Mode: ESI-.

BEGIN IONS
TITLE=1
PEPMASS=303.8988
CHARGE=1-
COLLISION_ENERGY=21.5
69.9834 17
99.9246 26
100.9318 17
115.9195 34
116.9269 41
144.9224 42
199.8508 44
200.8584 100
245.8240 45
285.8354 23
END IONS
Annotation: Likely inorganic or metal-containing ion. Retention 21.1 min.

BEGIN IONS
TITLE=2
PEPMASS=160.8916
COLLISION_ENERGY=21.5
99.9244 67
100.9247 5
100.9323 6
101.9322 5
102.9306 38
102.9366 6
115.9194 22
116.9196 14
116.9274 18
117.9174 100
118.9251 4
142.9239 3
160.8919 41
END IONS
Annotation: Likely inorganic or metal-containing ion. The spectrum may be mixed. Retention 21.1 min.

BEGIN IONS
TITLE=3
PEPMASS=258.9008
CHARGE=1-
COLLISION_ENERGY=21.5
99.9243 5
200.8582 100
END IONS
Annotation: Likely inorganic or metal-containing ion. A better scan would help confirm this. Retention 21.2 min.

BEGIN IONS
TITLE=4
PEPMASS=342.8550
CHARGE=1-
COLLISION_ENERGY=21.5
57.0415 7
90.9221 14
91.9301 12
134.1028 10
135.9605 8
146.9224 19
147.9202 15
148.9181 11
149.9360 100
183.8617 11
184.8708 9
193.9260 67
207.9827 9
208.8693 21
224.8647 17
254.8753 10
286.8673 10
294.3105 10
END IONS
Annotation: Likely inorganic or metal-containing ion. Retention 21.2 min.

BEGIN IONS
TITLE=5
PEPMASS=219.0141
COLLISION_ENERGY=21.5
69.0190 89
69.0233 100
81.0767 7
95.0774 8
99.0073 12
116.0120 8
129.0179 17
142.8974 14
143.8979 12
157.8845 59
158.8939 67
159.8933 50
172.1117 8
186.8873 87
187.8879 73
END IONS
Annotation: Likely inorganic or metal-containing ion. A better scan would help confirm this. The spectrum may be mixed. Retention 21.1 min.

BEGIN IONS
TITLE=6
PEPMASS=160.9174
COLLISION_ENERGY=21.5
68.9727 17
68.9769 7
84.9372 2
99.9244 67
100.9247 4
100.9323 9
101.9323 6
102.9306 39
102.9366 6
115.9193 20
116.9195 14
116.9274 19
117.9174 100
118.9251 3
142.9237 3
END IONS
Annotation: Likely inorganic or metal-containing ion. The spectrum may be mixed. Retention 21.2 min.

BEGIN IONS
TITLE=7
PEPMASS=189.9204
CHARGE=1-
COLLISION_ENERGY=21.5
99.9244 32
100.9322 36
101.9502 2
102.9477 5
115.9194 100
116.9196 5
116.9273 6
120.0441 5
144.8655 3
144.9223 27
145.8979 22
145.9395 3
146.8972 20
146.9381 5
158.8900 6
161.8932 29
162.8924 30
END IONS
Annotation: Likely inorganic or metal-containing ion. Retention 21.2 min.

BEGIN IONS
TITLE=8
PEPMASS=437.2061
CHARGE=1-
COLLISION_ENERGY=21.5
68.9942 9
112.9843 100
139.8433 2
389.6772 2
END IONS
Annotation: Ion formula probably C23H30N2NaO5-. This ion alone may not settle the call. Retention 21.2 min.

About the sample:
Sample origin: Solanum lycopersicum
Instrument: Thermo Q Exactive Plus Orbitrap
Extract: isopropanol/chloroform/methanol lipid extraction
Material: roots
Treatment: hypoxia (48 h waterlogging)
Strain: Moneymaker
Method: C30 reversed phase, negative mode
Data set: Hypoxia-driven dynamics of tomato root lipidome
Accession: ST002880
